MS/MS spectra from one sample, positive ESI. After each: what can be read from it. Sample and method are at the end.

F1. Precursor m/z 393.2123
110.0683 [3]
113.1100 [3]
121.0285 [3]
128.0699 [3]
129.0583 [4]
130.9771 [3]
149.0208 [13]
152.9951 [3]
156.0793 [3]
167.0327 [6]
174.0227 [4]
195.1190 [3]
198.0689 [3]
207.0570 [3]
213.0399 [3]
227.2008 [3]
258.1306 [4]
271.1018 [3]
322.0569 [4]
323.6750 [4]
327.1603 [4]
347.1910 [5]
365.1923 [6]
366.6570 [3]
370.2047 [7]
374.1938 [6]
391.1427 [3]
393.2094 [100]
Small ions: 128.0699 C6H10NO2+. No confident formula. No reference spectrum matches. It comes off at 66 s.

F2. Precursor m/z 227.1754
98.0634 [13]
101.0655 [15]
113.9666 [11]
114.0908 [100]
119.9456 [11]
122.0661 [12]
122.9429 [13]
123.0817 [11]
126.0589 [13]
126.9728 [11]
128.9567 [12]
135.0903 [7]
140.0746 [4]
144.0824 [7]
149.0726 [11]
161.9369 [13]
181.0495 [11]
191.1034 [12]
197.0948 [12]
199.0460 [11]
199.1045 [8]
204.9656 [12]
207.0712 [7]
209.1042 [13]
Ion formula probably C12H23N2O2+. It comes off at 66 s.

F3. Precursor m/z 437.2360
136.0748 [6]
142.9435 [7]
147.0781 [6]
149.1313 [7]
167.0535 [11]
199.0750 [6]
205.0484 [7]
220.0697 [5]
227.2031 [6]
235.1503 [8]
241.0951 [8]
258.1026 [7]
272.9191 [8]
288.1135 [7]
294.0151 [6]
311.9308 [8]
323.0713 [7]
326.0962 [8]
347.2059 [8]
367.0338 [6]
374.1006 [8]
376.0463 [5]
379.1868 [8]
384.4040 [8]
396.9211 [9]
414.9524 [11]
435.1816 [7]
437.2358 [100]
Ion formula probably C18H38NaO10+. Another ion of the same compound would help confirm this. It comes off at 69 s.

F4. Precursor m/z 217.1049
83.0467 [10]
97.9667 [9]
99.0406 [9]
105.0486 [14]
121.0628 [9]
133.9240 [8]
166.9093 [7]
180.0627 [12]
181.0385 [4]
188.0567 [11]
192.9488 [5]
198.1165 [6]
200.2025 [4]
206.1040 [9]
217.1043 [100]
Ion formula probably C9H14N4NaO+. This scan alone may not settle the call. It comes off at 71 s.

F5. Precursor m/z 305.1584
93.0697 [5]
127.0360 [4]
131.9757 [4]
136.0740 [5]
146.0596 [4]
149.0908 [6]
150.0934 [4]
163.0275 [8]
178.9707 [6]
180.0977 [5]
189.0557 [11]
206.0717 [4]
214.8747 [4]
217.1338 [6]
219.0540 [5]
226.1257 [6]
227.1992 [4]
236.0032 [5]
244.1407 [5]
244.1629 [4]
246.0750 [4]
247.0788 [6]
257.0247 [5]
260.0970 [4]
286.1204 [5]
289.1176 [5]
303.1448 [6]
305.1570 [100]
Small ions: 149.0908 C5H13N2O3+, 93.0697 C7H9+. No confident formula. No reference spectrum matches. It comes off at 72 s.

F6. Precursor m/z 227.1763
114.0908 [100] C6H12NO+
116.9720 [4]
117.9807 [5]
119.9732 [4]
123.0903 [7] C7H11N2+
126.0534 [24] C6H8NO2+
131.9704 [7]
139.9743 [5]
148.0272 [6]
149.1277 [6] C6H17N2O2+ (loss of C6H6)
150.9861 [6]
153.1184 [6]
159.9775 [5]
171.0317 [5]
183.1060 [7]
184.0654 [4]
184.9716 [6]
203.9371 [4]
206.9867 [6]
208.0975 [11]
209.0534 [5]
Ion formula probably C12H23N2O2+. This scan alone may not settle the call. It comes off at 72 s.

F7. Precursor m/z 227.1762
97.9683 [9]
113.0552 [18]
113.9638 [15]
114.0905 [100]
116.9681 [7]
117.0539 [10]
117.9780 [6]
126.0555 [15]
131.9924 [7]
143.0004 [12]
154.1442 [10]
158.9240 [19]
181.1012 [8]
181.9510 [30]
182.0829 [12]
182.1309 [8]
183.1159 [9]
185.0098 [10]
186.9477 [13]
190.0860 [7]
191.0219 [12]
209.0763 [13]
Ion formula probably C12H23N2O2+. This scan alone may not settle the call. It comes off at 73 s.

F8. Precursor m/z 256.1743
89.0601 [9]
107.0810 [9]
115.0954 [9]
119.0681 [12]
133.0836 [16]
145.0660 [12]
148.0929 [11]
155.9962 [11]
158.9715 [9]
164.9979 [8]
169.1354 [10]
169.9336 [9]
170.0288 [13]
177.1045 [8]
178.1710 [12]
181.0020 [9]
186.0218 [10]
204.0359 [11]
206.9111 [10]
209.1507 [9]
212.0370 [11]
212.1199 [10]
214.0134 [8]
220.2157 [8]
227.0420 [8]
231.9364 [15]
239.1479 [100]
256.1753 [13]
Mass differences fit NH3 to 239.1479. Small ions: 107.0810 C3H11N2O2+. No confident formula. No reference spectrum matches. It comes off at 73 s.

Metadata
Source: Homo sapiens
Acquired on: maXis
Study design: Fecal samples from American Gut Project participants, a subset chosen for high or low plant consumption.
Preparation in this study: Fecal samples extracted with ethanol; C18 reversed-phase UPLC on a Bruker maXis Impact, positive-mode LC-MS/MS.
Run details: material: feces; extract: ethanol; method: C18 RP-UPLC, Bruker maXis Impact, positive mode
Title: AGP high/low plant consumption subset
